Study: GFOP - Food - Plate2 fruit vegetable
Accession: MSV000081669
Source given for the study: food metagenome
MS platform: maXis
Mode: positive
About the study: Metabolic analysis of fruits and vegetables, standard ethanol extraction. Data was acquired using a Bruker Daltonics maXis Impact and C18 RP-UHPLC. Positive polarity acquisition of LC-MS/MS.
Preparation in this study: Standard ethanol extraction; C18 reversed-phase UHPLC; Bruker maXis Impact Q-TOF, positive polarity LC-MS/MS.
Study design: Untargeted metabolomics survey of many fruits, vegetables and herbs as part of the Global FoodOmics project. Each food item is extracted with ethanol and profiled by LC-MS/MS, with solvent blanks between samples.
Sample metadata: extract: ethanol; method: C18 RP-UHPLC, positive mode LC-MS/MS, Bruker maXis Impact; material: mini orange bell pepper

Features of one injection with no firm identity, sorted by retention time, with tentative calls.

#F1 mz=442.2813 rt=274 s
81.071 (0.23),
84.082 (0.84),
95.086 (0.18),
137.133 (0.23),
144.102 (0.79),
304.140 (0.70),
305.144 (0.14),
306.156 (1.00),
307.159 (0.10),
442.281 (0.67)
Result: Candidate ion formulas, none certain: C24H44NO2S2+ 0.57; C23H40NO7+ 0.38. Top candidate: [M+H]+ of C24H43NO2S2. If C24H44NO2S2+: main product ions: 306.156 C14H28NO2S2+, 304.140 C14H26NO2S2+, 144.102 C7H14NO2+, 137.133 C10H17+, 95.086 C7H11+, 84.082 C5H10N+. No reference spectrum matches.

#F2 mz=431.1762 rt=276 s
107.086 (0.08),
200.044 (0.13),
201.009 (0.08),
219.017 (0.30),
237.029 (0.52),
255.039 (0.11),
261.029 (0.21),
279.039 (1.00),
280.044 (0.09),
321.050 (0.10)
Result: Fragments with one fitting formula: 107.086 C8H11+. No formula scored well. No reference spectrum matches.

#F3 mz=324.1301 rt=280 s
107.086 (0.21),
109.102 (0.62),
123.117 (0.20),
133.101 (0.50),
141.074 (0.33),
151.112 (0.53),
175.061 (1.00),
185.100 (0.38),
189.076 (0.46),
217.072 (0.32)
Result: Fragments with one fitting formula: 133.101 C10H13+, 123.117 C9H15+, 109.102 C8H13+, 107.086 C8H11+. No formula scored well. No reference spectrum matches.

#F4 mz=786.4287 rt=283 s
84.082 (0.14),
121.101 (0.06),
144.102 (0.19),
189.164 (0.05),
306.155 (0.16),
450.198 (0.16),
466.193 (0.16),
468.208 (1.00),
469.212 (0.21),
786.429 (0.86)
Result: Fragments with one fitting formula: 144.102 C7H14NO2+, 121.101 C9H13+, 84.082 C5H10N+. No formula scored well. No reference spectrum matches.

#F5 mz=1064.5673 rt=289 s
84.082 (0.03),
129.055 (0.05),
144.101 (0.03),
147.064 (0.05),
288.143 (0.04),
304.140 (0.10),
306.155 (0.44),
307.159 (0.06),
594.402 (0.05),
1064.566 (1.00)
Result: Fragments with one fitting formula: 129.055 C6H9O3+, 84.082 C5H10N+. No formula scored well. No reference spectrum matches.

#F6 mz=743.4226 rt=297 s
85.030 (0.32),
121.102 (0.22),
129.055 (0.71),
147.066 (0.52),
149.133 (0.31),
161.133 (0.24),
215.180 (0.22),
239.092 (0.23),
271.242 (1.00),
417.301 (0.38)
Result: Likely formula C38H62O14 ([M+H]+, ion C38H63O14+). Likely class: Prenol lipids.
Annotated peaks: 121.102 = C9H13+; 129.055 = C6H9O3+; 147.066 = C6H11O4+; 149.133 = C11H17+; 161.133 = C12H17+; 215.180 = C16H23+; 239.092 = C12H15O5+; 271.242 = C20H31+; 417.301 = C26H41O4+

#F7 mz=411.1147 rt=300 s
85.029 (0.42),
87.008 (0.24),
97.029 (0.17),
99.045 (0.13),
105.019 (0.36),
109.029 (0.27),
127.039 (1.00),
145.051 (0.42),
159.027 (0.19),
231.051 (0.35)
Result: Best ion formula, uncertain: C15H23O13+.
Chance of each structure for C15H24O14 [M+H-H2O]+: O=C(O)CC(=O)OCC1OC(OC2C(CO)OC(O)C(O)C2O)C(O)C(O)C1O (in silico), p=11%; O=C(O)CC(=O)OCC1OC(OCC2OC(O)C(O)C(O)C2O)C(O)C(O)C1O (in silico), p=6%; not listed, p=83%
Annotated peaks: 85.029 = C4H5O2+; 87.008 = C3H3O3+; 97.029 = C5H5O2+; 99.045 = C5H7O2+; 105.019 = C3H5O4+; 109.029 = C6H5O2+; 127.039 = C6H7O3+; 145.051 = C6H9O4+; 231.051 = C9H11O7+ (C6H12O6 lost)

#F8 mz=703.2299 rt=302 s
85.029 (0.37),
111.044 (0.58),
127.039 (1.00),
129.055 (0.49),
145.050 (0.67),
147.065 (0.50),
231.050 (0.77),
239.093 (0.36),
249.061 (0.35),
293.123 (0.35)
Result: Best ion formula, uncertain: C27H43O21+. Likely class: Organooxygen compounds.
Annotated peaks: 85.029 = C4H5O2+; 111.044 = C6H7O2+; 127.039 = C6H7O3+; 129.055 = C6H9O3+; 145.050 = C6H9O4+; 147.065 = C6H11O4+; 231.050 = C9H11O7+; 249.061 = C9H13O8+; 293.123 = C12H21O8+

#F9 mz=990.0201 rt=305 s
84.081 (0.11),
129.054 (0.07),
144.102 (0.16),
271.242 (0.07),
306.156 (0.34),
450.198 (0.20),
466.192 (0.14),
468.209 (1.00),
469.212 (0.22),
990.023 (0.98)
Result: Fragments with one fitting formula: 144.102 C7H14NO2+, 84.081 C5H10N+. No formula scored well. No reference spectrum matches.

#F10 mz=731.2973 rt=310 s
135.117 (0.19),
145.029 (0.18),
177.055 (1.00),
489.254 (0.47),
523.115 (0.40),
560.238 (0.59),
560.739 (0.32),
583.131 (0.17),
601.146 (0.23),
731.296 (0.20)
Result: Fragments with one fitting formula: 135.117 C10H15+. No formula scored well. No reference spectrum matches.

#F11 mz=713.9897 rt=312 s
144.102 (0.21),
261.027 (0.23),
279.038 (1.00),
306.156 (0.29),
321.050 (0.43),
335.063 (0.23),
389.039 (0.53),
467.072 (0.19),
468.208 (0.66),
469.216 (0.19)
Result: No formula scored well. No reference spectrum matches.

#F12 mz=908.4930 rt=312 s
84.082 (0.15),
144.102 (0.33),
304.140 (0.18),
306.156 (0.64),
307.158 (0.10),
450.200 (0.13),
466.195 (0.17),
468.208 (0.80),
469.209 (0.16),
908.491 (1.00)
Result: No formula scored well. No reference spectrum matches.

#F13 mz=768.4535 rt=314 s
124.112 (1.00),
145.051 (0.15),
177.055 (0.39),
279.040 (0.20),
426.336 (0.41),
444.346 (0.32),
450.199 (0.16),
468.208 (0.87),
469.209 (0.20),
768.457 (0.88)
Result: Mass differences fit C12H20O10 to 444.346. Fragments with one fitting formula: 124.112 C8H14N+. No formula scored well. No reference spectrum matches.

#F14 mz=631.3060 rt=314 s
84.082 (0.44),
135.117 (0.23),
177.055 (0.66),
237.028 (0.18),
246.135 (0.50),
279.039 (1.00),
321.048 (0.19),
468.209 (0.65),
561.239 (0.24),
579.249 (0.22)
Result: Fragments with one fitting formula: 135.117 C10H15+. No formula scored well. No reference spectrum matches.

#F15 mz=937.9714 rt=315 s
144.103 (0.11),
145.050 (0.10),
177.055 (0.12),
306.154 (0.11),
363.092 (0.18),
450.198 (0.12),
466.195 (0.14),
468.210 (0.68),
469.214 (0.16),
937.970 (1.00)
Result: Fragments with one fitting formula: 144.103 C7H14NO2+. No formula scored well. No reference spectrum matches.

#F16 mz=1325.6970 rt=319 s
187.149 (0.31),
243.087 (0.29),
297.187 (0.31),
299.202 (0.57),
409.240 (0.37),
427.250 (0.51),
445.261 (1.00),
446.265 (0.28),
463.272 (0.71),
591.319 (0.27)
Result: No formula scored well. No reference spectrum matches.

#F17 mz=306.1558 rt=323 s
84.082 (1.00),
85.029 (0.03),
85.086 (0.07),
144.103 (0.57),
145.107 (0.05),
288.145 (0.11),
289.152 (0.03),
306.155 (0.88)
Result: Mass differences fit H2O to 288.145, C6H10O5 to 144.103. No formula scored well. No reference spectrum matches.

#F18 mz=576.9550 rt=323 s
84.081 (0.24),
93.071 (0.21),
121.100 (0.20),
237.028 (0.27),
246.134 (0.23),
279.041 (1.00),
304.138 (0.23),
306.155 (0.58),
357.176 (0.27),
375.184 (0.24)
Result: Fragments with one fitting formula: 84.081 C5H10N+. No formula scored well. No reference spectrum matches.

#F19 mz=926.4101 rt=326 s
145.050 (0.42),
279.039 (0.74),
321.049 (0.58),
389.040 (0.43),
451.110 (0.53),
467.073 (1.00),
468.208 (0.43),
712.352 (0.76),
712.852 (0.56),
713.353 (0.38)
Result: No formula scored well. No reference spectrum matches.

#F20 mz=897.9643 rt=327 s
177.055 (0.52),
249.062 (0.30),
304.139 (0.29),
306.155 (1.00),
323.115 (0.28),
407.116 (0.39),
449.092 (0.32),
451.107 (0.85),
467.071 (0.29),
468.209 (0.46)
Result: No formula scored well. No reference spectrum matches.

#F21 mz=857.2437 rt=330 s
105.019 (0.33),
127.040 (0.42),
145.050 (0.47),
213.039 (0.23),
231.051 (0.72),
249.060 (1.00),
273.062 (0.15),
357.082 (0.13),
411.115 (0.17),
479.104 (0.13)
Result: Fragments with one fitting formula: 105.019 C3H5O4+. No formula scored well. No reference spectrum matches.

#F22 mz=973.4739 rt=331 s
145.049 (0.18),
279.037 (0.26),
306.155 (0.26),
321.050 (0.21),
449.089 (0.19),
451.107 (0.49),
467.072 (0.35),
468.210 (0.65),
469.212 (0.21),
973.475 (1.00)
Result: No formula scored well. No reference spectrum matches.

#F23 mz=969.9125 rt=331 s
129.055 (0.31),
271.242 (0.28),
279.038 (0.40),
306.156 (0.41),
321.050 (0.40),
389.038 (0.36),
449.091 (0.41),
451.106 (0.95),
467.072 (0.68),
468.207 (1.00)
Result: Fragments with one fitting formula: 129.055 C6H9O3+. No formula scored well. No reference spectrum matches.

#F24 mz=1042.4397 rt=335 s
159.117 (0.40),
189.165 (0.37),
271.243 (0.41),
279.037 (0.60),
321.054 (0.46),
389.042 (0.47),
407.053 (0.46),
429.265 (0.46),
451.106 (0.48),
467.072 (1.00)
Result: Fragments with one fitting formula: 159.117 C12H15+. No formula scored well. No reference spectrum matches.

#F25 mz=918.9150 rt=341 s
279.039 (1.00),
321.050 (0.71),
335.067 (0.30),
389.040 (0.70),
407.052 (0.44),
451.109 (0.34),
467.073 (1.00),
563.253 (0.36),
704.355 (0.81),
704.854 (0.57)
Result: No formula scored well. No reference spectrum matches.

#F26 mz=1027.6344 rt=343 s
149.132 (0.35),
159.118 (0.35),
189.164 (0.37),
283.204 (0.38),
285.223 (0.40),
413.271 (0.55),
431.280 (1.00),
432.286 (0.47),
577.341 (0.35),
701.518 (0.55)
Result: Fragments with one fitting formula: 159.118 C12H15+. No formula scored well. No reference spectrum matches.

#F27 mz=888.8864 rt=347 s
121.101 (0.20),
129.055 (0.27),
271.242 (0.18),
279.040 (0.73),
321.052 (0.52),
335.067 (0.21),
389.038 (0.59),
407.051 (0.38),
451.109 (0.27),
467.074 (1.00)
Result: Fragments with one fitting formula: 129.055 C6H9O3+, 121.101 C9H13+. No formula scored well. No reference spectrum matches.

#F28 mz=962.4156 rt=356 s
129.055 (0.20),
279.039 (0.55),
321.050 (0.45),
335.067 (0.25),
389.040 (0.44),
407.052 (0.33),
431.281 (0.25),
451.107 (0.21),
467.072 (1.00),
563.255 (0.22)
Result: Fragments with one fitting formula: 129.055 C6H9O3+. No formula scored well. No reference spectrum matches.

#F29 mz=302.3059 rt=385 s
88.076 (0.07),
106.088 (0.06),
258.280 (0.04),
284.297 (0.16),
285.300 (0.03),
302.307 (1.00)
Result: The ion is C18H40NO2+. This scan alone may not settle the call.

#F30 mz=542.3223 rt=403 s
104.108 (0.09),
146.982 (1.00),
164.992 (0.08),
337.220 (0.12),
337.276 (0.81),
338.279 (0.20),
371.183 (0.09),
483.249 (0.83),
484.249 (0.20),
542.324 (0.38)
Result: Likely formula C26H50NO7P ([M+Na]+, ion C26H50NNaO7P+). Likely class: Glycerophospholipids.
Annotated peaks: 104.108 = C5H14NO+; 146.982 = C2H5NaO4P+; 337.276 = C21H37O3+; 483.249 = C23H41NaO7P+ (C3H9N lost); 542.324 = precursor

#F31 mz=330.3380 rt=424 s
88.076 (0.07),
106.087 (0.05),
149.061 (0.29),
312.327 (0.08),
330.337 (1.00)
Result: The ion is C20H44NO2+.

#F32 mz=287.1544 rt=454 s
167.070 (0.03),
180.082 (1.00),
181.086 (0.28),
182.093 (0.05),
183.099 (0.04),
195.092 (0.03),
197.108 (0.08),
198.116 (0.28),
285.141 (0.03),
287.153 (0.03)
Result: Candidate ion formulas, none certain: C20H19N2+ 0.90. Top candidate: [M+H]+ of C20H18N2. If C20H19N2+: main product ions: 197.108 C13H13N2+, 180.082 C13H10N+. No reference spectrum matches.

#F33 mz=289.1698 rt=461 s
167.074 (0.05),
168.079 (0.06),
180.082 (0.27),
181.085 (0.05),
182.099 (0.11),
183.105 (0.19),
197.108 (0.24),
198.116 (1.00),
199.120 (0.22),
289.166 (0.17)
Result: [M+H]+ of C20H20N2; best candidate, uncertain: DTPD, Cc1ccccc1Nc1ccc(Nc2ccccc2C)cc1. Likely class: Benzene and substituted derivatives.
Chance of each structure for C20H20N2 [M+H]+: DTPD, Cc1ccccc1Nc1ccc(Nc2ccccc2C)cc1, p=68%; 1-N,4-N-bis(4-methylphenyl)benzene-1,4-diamine, Cc1ccc(Nc2ccc(Nc3ccc(C)cc3)cc2)cc1, p=8%; 1-N,4-N-bis(3-methylphenyl)benzene-1,4-diamine, Cc1cccc(Nc2ccc(Nc3cccc(C)c3)cc2)c1, p=3%; not listed, p=21%
Annotated peaks: 183.105 = C13H13N+•; 197.108 = C13H13N2+ (C7H8 lost); 198.116 = C13H14N2+•

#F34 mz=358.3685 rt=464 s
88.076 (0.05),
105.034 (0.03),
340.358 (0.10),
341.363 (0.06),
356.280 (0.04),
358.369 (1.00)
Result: Likely formula C22H47NO2 ([M+H]+, ion C22H48NO2+).
Chance of each structure for C22H44O2 [M+NH4]+: behenic-acid, CCCCCCCCCCCCCCCCCCCCCC(=O)O, p=17%; Butyl stearate, CCCCCCCCCCCCCCCCCC(=O)OCCCC, p=3%; not listed, p=80%
Annotated peaks: 88.076 = C4H10NO+; 340.358 = C22H46NO+ (H2O lost); 358.369 = precursor
